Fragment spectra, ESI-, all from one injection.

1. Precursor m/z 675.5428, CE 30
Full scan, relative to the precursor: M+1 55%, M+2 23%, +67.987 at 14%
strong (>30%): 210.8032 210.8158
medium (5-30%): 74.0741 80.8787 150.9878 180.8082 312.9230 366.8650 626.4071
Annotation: Likely inorganic or metal-containing ion. RT = 1115 s

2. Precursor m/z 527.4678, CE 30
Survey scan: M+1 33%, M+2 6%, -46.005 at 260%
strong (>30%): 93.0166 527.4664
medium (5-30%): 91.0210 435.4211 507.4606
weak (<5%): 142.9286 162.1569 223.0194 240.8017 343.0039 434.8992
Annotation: Best ion formula, uncertain: C32H63O5-. Another ion of the same compound would help confirm this. RT = 1115 s

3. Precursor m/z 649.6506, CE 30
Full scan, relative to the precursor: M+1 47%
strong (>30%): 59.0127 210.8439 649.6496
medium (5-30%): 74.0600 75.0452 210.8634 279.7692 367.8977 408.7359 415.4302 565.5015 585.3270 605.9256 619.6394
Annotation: Likely inorganic or metal-containing ion. RT = 1115 s

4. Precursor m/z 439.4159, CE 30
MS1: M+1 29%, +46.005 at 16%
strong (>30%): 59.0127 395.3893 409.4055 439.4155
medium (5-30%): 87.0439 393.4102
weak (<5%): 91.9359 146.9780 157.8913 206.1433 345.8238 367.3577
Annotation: The ion is C28H55O3-. RT = 1113 s.
Peak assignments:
- 367.3577 C24H47O2- (C4H8O lost)
- 393.4102 C27H53O- (CH2O2 lost)
- 395.3893 C26H51O2- (C2H4O lost)
- 409.4055 C27H53O2- (CH2O lost)
- 439.4155 precursor

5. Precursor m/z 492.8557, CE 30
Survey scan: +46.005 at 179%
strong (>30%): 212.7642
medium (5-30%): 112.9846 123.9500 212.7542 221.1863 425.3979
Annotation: Likely inorganic or metal-containing ion. RT = 1113 s

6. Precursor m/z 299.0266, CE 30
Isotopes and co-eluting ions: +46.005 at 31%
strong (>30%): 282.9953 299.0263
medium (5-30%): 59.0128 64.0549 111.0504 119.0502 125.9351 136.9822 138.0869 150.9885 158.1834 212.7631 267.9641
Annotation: Ranked ion formulas (unconfirmed): C9H7N4O8-, score 0.17. RT = 1113 s

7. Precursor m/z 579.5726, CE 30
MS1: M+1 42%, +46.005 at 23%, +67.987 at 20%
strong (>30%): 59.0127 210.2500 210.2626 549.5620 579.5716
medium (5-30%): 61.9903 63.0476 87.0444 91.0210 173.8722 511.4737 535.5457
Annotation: Best ion formula, uncertain: C38H75O3-. RT = 1113 s

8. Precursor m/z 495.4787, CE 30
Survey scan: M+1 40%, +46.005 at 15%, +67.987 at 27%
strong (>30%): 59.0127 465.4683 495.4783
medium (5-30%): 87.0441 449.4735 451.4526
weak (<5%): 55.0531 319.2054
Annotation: The ion is C32H63O3-. RT = 1115 s

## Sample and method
Instrument: Thermo Q Exactive HF-X Orbitrap
Method: reversed phase C30, polarity switching
Run type: pooled QC
This injection: sample source: Plasma VLDL Fraction; sec fraction: QC Pool; material: Blood (plasma); chromatography: Reversed phase; Thermo Accucore C30 (150 x 2.1 mm, 2.6 µm)
Data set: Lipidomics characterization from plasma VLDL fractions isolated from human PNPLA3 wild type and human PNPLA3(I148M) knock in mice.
